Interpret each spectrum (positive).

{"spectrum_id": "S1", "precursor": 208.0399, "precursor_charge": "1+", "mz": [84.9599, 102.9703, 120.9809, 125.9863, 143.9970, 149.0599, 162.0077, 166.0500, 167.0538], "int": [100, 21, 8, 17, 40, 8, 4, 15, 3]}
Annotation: Probably not a sample metabolite as such: calcium adduct ion, CaC7H10N3O2+. Confidence 0.80. tR 2.5 min.

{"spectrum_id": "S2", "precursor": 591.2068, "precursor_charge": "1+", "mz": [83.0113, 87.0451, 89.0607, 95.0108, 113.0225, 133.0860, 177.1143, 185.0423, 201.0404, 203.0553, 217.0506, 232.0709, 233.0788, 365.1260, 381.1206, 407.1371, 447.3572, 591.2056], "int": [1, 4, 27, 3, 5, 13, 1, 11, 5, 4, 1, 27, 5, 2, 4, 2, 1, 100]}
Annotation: Likely formula C27H36O13 ([M+Na]+, ion C27H36NaO13+). Confidence 0.97. tR 2.4 min.
Peaks:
- 83.0113 C2H4NaO2+
- 87.0451 C4H7O2+
- 89.0607 C4H9O2+
- 95.0108 C3H4NaO2+
- 113.0225 C5H5O3+
- 133.0860 C6H13O3+
- 185.0423 C6H10NaO5+
- 201.0404 C8H9O6+
- 203.0553 C8H11O6+
- 217.0506 C12H9O4+
- 232.0709 C11H13NaO4+•
- 233.0788 C11H14NaO4+
- 365.1260 C18H21O8+
- 381.1206 C18H21O9+
- 591.2056 precursor
Possible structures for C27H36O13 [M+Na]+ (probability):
- Citrusin B, COc1cc(C(O)C(CO)Oc2c(OC)cc(C=CCO)cc2OC)ccc1OC1OC(CO)C(O)C(O)C1O: 0.06
- COc1cc(C(O)C(COC2OC(CO)C(O)C(O)C2O)Oc2c(OC)cc(C=CCO)cc2OC)ccc1O: 0.05
- Guaiacylglycerol beta-sinapyl ether 7-O-glucoside, COc1cc(C(OC2OC(CO)C(O)C(O)C2O)C(CO)Oc2c(OC)cc(C=CCO)cc2OC)ccc1O: 0.05
- other: 0.84

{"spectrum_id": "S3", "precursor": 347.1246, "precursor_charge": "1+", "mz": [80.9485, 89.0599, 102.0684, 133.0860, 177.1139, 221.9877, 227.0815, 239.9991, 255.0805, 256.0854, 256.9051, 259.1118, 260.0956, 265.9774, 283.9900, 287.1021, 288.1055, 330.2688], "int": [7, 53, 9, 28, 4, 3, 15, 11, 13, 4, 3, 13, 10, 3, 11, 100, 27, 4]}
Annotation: Likely formula C17H18N2O6 ([M+H]+, ion C17H19N2O6+). Confidence 0.83. tR 2.5 min.
Peaks:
- 89.0599 C4H9O2+
- 133.0860 C6H13O3+
- 227.0815 C13H11N2O2+
- 287.1021 C15H15N2O4+ (C2H4O2 lost)

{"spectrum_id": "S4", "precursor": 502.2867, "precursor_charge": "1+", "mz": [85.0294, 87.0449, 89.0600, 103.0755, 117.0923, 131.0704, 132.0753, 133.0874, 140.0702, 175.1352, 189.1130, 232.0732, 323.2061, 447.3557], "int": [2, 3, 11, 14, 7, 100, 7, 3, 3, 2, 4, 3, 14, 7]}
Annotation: Likely formula C21H40O12 ([M+NH4]+, ion C21H44NO12+). Confidence 0.86. tR 2.5 min.
Peaks:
- 89.0600 C4H9O2+
- 103.0755 C5H11O2+
- 131.0704 C6H11O3+
- 323.2061 C15H31O7+

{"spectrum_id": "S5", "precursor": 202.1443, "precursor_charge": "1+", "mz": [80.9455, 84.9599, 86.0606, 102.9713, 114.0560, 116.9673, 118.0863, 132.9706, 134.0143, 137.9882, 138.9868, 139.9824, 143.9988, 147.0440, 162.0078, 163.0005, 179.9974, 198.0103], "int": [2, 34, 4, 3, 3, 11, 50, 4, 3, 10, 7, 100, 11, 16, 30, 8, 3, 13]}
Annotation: Likely formula C10H19NO3 ([M+H]+, ion C10H20NO3+). Much of the strong signal is not assigned to this ion. tR 2.5 min.

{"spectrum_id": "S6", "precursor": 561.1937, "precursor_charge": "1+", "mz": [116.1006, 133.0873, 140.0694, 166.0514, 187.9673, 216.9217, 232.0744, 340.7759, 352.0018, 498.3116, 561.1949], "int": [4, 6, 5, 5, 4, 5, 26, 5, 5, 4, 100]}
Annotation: The ion is C26H34NaO12+. A better scan would help confirm this. tR 2.4 min.

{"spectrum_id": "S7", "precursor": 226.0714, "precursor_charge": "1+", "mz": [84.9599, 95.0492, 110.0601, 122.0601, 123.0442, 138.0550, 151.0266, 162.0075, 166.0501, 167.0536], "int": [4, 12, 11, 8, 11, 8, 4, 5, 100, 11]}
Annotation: Tentatively HDMBOA, COc1ccc2c(c1)OC(O)C(=O)N2OC (C10H11NO5, [M+H]+). Confidence 0.66. tR 2.4 min.
Peaks:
- 95.0492 C6H7O+
- 110.0601 C6H8NO+
- 122.0601 C7H8NO+
- 123.0442 C7H7O2+
- 138.0550 C7H8NO2+ (C3H4O3 lost)
- 166.0501 C8H8NO3+ (C2H4O2 lost)
Possible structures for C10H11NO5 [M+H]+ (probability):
- HDMBOA, COc1ccc2c(c1)OC(O)C(=O)N2OC: 0.66
- 4-hydroxy-2,7-dimethoxy-1,4-benzoxazin-3-one, COc1ccc2c(c1)OC(OC)C(=O)N2O: 0.04
- COC(=O)C(=O)Nc1cc(OC)ccc1O (in silico): 0.03
- other: 0.27

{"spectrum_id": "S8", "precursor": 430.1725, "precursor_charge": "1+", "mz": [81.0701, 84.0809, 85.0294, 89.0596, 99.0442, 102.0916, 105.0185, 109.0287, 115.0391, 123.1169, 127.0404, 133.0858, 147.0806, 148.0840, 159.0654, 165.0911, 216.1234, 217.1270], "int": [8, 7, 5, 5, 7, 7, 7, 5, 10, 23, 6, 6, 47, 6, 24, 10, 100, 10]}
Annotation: Tentative composition C19H28NO10+. Confidence 0.90. tR 2.6 min.
Peaks:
- 81.0701 C6H9+
- 85.0294 C4H5O2+
- 89.0596 C4H9O2+
- 99.0442 C5H7O2+
- 105.0185 C3H5O4+
- 109.0287 C6H5O2+
- 115.0391 C5H7O3+
- 123.1169 C9H15+
- 133.0858 C6H13O3+
- 147.0806 C10H11O+
- 159.0654 C7H11O4+
- 165.0911 C10H13O2+
- 216.1234 C10H18NO4+

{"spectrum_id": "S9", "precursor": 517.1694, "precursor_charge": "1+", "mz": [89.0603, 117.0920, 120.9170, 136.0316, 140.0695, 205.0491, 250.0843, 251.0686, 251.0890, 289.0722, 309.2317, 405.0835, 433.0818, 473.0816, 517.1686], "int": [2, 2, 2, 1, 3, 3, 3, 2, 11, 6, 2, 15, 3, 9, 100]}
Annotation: Likely formula C24H30O11 ([M+Na]+, ion C24H30NaO11+). A better scan would help confirm this. Confidence 0.91. tR 2.5 min.
Peaks:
- 89.0603 C4H9O2+
- 117.0920 C6H13O2+
- 205.0491 C11H9O4+
- 250.0843 C13H14O5+•
- 251.0686 C14H12NaO3+
- 251.0890 C11H16NaO5+
- 289.0722 C15H13O6+
- 405.0835 C19H17O10+
- 517.1686 precursor

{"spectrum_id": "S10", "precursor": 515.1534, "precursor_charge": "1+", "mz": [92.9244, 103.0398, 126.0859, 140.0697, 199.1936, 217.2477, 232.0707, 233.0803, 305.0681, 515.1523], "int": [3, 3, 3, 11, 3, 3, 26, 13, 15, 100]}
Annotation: Likely formula C24H28O11 ([M+Na]+, ion C24H28NaO11+). Confidence 0.85. tR 2.6 min.
Peaks:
- 103.0398 C4H7O3+
- 232.0707 C11H13NaO4+•
- 233.0803 C13H13O4+
- 515.1523 precursor
Possible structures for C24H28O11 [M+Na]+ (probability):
- COc1cc(C=CCO)cc(OC)c1OC1OC(COC(=O)c2ccc(O)cc2)C(O)C(O)C1O (in silico): 0.22
- other: 0.78

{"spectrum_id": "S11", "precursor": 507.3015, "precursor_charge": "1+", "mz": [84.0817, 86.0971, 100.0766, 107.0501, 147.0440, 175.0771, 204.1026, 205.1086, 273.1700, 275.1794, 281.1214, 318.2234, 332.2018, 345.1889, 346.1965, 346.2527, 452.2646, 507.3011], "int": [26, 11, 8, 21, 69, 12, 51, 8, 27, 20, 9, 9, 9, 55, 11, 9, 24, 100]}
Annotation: Small ions: 107.0501 C7H7O+, 100.0766 C5H10NO+, 86.0971 C5H12N+, 84.0817 C5H10N+. Often a marker: 86.0971 (leucine or isoleucine immonium), 84.0817 (lysine or pipecolate immonium); isomers are possible. tR 2.6 min.

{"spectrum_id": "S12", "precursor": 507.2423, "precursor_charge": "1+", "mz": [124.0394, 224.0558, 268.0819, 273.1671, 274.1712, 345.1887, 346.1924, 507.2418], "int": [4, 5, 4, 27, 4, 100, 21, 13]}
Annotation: Likely formula C21H40O12 ([M+Na]+, ion C21H40NaO12+). Confidence 0.89. tR 2.5 min.
Peaks:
- 273.1671 C12H26NaO5+
- 345.1887 C15H30NaO7+
- 507.2418 precursor

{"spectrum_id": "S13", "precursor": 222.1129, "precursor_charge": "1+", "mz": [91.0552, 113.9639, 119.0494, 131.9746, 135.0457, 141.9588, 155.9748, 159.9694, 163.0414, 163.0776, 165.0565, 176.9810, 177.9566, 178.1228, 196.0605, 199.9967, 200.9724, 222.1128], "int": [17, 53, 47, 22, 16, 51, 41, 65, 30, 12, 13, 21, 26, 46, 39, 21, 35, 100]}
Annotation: The ion is C12H16NO3+. A better scan would help confirm this. Much of the strong signal is not assigned to this ion. tR 2.5 min.

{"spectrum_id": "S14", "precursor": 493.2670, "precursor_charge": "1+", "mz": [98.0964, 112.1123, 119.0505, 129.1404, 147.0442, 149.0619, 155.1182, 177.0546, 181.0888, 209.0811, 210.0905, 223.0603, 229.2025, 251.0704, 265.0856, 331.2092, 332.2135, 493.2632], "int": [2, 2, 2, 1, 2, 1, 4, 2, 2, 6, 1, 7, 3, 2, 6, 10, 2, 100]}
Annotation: Small ions: 112.1123 C7H14N+, 98.0964 C6H12N+. tR 2.5 min.

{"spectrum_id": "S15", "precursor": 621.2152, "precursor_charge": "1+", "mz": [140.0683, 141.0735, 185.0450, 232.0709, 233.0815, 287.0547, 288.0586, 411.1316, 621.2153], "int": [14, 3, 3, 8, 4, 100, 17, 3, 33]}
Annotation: Likely formula C28H38O14 ([M+Na]+, ion C28H38NaO14+). Confidence 0.99. tR 2.4 min.
Peaks:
- 233.0815 C13H13O4+
- 621.2153 precursor
Possible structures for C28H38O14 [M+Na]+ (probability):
- COc1cc(C(O)C(COC2OC(CO)C(O)C(O)C2O)Oc2c(OC)cc(CC=CO)cc2OC)cc(OC)c1O: 0.10
- COc1cc(C(OC2OC(CO)C(O)C(O)C2O)C(CO)Oc2c(OC)cc(C=CCO)cc2OC)cc(OC)c1O: 0.09
- COc1cc(C=CCO)cc(OC)c1OC(CO)C(O)c1cc(OC)c(OC2OC(CO)C(O)C(O)C2O)c(OC)c1: 0.04
- other: 0.77

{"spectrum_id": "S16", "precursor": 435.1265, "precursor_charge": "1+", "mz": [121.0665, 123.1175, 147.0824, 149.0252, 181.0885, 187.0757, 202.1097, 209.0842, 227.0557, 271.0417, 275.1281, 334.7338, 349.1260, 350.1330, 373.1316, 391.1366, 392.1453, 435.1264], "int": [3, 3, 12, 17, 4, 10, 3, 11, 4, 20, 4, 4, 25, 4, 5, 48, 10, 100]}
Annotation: Likely formula C19H24O10 ([M+Na]+, ion C19H24NaO10+). Confidence 0.79. tR 2.6 min.
Peaks:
- 123.1175 C9H15+
- 187.0757 C12H11O2+
- 227.0557 C10H11O6+
- 271.0417 C9H12NaO8+
- 275.1281 C16H19O4+
- 349.1260 C16H22NaO7+ (C3H2O3 lost)
- 391.1366 C18H24NaO8+ (CO2 lost)
- 435.1264 precursor
Possible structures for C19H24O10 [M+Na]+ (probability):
- C=CCc1ccc(OC2OC(COC(=O)CC(=O)O)C(O)C(O)C2O)c(OC)c1: 0.14
- other: 0.86

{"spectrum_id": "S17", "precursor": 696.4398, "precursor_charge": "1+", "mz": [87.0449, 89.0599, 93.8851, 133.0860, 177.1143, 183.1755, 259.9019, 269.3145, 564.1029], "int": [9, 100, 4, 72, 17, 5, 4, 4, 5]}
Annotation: [M+NH4]+ of C30H62O16, probably HO-PEG15-OH, OCCOCCOCCOCCOCCOCCOCCOCCOCCOCCOCCOCCOCCOCCOCCO. Class: Organooxygen compounds. Confidence 0.88. tR 2.6 min.
Peaks:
- 87.0449 C4H7O2+
- 89.0599 C4H9O2+
- 133.0860 C6H13O3+
- 177.1143 C11H15NO+•
- 183.1755 C12H23O+
Possible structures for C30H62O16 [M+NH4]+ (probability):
- HO-PEG15-OH, OCCOCCOCCOCCOCCOCCOCCOCCOCCOCCOCCOCCOCCOCCOCCO: 0.88
- other: 0.12

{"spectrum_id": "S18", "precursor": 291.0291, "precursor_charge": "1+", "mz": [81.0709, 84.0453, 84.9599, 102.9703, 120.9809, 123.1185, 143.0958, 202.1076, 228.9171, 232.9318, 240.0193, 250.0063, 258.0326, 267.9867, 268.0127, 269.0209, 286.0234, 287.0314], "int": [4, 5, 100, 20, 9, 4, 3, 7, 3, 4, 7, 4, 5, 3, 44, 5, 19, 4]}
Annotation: Probably not a sample metabolite as such: calcium adduct ion, CaC11H11N2O5+. Confidence 0.65. tR 2.6 min.

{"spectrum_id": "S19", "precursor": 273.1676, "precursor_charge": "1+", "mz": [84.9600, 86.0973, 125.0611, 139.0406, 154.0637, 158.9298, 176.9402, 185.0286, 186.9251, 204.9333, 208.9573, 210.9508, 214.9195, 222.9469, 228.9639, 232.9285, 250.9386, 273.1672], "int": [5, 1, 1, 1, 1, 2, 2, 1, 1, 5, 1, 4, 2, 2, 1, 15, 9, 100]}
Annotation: Likely inorganic or metal-containing ion. Confidence 0.80. tR 2.4 min.

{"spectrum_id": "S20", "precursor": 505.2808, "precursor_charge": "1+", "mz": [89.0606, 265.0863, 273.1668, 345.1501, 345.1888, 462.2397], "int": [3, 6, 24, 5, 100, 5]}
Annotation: Tentative composition C29H37N4O4+. A better scan would help confirm this. tR 2.5 min.

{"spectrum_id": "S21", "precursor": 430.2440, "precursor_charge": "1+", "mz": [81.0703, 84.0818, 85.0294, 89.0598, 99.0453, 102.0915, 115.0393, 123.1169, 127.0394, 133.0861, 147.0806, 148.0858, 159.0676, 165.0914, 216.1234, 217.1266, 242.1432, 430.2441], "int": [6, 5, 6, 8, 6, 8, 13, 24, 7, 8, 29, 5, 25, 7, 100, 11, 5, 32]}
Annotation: [M+H]+ of C21H35NO8, probably COC(=O)CCC(=O)OCCN1C(C)(C)CC(OC(=O)CCC(=O)OC)CC1(C)C. Confidence 0.76. tR 2.6 min.
Peaks:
- 81.0703 C6H9+
- 84.0818 C5H10N+ tetrahydropyridinium (piperidine type)
- 85.0294 C4H5O2+
- 89.0598 C4H9O2+
- 102.0915 C5H12NO+
- 115.0393 C5H7O3+
- 123.1169 C9H15+
- 127.0394 C6H7O3+
- 133.0861 C6H13O3+
- 147.0806 C10H11O+
- 159.0676 C10H9NO+•
- 165.0914 C10H13O2+
- 216.1234 C10H18NO4+
- 430.2441 precursor
Possible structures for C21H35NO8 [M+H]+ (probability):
- COC(=O)CCC(=O)OCCN1C(C)(C)CC(OC(=O)CCC(=O)OC)CC1(C)C: 0.76
- other: 0.24

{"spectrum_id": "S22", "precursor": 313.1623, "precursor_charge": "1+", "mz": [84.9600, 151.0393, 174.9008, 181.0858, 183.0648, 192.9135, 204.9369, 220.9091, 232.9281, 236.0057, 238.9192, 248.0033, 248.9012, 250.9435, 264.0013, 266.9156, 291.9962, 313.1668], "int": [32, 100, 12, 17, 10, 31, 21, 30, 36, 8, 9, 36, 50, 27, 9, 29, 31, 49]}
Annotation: Tentative composition C14H26NaO6+. A better scan would help confirm this. Much of the strong signal is not assigned to this ion. tR 2.6 min.

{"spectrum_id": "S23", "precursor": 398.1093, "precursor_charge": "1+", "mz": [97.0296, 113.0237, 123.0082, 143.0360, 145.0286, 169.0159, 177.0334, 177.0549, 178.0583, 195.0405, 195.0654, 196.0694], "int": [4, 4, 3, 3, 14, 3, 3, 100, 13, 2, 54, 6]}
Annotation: Unassigned. tR 2.6 min.

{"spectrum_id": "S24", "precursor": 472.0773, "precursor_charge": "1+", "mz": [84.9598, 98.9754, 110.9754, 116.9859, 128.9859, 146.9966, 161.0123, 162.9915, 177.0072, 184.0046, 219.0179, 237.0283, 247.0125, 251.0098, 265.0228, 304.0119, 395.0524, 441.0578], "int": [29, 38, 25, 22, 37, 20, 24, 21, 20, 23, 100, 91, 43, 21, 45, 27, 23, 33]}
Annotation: Likely metal adduct ion. Confidence 0.78. tR 2.4 min.

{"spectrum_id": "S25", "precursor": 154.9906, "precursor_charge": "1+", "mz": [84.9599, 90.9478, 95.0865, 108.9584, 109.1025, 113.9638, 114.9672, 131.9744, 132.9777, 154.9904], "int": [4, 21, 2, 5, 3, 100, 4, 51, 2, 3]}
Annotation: Likely inorganic or metal-containing ion. Confidence 0.80. tR 2.4 min.

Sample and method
Source: Zea mays
Instrument: Q-Exactive
Preparation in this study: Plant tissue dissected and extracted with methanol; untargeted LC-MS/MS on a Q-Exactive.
Extract: methanol
Material: corn plant tissue
Treatment: untreated control
Data set: Corn-Bacillus Interaction V
